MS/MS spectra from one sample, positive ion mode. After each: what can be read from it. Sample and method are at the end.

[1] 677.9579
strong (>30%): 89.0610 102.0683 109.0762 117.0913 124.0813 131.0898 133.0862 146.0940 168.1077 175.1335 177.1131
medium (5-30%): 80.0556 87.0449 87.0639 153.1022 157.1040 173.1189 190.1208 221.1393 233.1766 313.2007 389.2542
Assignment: Fragments with one fitting formula: 153.1022 C8H13N2O+, 117.0913 C6H13O2+, 109.0762 C6H9N2+. RT 7.0 min.

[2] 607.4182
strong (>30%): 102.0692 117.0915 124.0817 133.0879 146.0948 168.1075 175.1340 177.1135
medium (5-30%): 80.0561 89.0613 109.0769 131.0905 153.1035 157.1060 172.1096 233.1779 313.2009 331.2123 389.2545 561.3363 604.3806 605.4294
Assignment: Tentative composition C33H60NaO8+. This spectrum alone may not be enough to confirm it. RT 6.8 min.

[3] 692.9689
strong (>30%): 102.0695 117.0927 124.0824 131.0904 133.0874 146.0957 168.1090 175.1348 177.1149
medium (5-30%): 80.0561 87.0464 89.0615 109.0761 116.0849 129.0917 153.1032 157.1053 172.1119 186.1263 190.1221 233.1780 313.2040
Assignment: Fragments with one fitting formula: 172.1119 C12H14N+, 129.0917 C7H13O2+, 109.0761 C6H9N2+. RT 6.8 min.

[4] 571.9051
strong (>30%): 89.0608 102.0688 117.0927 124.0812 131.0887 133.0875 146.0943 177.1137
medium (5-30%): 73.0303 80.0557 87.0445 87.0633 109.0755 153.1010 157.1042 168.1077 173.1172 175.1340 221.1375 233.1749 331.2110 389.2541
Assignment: Fragments with one fitting formula: 173.1172 C9H17O3+, 109.0755 C6H9N2+, 87.0445 C4H7O2+. RT 6.9 min.

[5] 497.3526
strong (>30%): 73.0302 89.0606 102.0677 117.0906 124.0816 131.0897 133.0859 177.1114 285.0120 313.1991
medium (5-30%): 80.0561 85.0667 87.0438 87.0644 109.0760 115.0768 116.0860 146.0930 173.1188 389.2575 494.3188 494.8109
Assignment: Fragments with one fitting formula: 109.0760 C6H9N2+, 87.0438 C4H7O2+. RT 6.9 min.

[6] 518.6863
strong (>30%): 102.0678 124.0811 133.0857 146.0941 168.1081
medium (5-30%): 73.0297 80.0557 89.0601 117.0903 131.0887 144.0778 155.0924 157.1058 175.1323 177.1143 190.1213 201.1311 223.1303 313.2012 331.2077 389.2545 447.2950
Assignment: Fragments with one fitting formula: 155.0924 C6H11N4O+, 89.0601 C4H9O2+. RT 7.0 min.

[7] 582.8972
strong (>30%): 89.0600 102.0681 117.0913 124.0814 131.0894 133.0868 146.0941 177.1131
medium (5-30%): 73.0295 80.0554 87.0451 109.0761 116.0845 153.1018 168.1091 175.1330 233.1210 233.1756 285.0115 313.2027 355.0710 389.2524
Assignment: Fragments with one fitting formula: 117.0913 C6H13O2+, 109.0761 C6H9N2+, 89.0600 C4H9O2+. RT 6.9 min.

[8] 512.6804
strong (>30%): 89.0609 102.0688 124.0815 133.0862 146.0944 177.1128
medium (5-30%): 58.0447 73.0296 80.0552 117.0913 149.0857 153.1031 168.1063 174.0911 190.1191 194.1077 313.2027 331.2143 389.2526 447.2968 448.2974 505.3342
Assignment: Fragments with one fitting formula: 117.0913 C6H13O2+. RT 7.0 min.

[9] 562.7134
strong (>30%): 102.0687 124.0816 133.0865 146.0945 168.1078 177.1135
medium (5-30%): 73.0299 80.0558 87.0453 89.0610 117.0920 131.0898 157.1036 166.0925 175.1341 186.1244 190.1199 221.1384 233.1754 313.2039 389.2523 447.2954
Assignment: No annotation. RT 6.9 min.

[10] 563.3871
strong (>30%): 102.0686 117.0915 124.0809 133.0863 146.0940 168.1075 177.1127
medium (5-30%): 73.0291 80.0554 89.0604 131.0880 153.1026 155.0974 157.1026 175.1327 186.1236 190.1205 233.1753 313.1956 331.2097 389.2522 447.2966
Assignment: Fragments with one fitting formula: 153.1026 C8H13N2O+, 117.0915 C6H13O2+. RT 6.9 min.

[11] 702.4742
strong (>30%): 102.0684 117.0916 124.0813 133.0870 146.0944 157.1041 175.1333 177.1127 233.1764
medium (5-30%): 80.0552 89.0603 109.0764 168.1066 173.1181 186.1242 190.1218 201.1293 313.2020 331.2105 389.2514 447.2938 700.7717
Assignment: Fragments with one fitting formula: 117.0916 C6H13O2+, 109.0764 C6H9N2+, 89.0603 C4H9O2+. RT 7.0 min.

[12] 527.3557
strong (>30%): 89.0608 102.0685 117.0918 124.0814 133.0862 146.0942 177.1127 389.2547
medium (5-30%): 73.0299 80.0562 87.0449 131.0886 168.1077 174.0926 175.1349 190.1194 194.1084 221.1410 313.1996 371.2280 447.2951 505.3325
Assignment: No annotation. RT 7.0 min.

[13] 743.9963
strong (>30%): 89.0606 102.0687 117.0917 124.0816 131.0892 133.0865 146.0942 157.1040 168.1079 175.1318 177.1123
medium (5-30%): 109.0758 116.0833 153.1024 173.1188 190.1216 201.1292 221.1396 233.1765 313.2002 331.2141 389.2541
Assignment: Fragments with one fitting formula: 153.1024 C8H13N2O+, 109.0758 C6H9N2+. RT 7.0 min.

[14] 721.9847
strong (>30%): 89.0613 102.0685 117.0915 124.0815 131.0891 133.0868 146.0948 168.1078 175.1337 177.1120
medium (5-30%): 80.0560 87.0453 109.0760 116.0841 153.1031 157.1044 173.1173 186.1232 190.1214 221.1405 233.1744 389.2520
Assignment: Fragments with one fitting formula: 173.1173 C9H17O3+, 117.0915 C6H13O2+, 109.0760 C6H9N2+. RT 7.0 min.

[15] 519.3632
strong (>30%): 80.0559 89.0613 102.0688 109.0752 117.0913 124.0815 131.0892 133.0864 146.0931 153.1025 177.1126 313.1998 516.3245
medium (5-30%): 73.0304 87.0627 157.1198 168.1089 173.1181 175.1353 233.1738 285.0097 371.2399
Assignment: Fragments with one fitting formula: 153.1025 C8H13N2O+, 117.0913 C6H13O2+. RT 6.9 min.

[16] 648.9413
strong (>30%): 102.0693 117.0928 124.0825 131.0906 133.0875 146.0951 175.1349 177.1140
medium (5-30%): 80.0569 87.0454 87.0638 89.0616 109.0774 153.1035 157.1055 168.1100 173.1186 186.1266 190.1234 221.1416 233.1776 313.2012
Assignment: Not annotated. RT 6.8 min.

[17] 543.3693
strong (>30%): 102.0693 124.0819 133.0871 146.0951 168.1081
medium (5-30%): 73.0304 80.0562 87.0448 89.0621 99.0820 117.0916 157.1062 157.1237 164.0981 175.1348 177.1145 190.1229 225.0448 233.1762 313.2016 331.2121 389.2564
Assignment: Tentative composition C33H51O6+. This spectrum alone may not be enough to confirm it. Some main peaks are unassigned, so the spectrum may be mixed. RT 6.8 min.

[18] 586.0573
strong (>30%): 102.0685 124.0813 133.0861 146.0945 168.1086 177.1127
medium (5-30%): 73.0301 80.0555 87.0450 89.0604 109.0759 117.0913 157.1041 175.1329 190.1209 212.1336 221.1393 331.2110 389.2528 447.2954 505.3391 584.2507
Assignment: Fragments with one fitting formula: 117.0913 C6H13O2+, 109.0759 C6H9N2+. RT 6.9 min.

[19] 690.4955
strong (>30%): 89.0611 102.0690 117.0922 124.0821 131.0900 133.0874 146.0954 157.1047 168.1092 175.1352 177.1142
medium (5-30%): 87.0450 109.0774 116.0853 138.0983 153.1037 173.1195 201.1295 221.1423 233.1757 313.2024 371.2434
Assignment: No annotation. RT 6.8 min.

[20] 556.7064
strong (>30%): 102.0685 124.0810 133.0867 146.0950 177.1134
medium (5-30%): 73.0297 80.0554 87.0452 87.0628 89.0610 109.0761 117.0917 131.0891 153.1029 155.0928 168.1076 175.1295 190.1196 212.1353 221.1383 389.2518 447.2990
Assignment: Fragments with one fitting formula: 155.0928 C6H11N4O+, 153.1029 C8H13N2O+, 117.0917 C6H13O2+, 109.0761 C6H9N2+. RT 6.9 min.

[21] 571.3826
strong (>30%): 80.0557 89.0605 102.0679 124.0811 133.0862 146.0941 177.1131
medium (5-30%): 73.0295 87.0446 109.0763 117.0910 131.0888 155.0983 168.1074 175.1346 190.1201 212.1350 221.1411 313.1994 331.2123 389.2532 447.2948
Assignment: Fragments with one fitting formula: 117.0910 C6H13O2+, 109.0763 C6H9N2+, 87.0446 C4H7O2+. RT 6.9 min.

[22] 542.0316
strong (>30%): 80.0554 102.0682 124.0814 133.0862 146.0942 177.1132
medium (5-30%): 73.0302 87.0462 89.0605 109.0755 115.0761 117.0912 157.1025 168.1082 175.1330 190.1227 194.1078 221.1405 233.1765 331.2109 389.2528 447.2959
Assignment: Fragments with one fitting formula: 117.0912 C6H13O2+, 109.0755 C6H9N2+. RT 6.9 min.

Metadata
Source given for the study: food metagenome
MS platform: maXis
Preparation in this study: Standard ethanol extraction of liquid foods; C18 reversed-phase UHPLC on a Bruker maXis Impact, positive polarity data-dependent MS/MS.
Extract: ethanol
Method: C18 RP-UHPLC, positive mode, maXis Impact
Study: GFOP - Food - Plate8 normalLQ
Keywords: Global FoodOmics, GFOP, food, beverage, liquid, metabolome
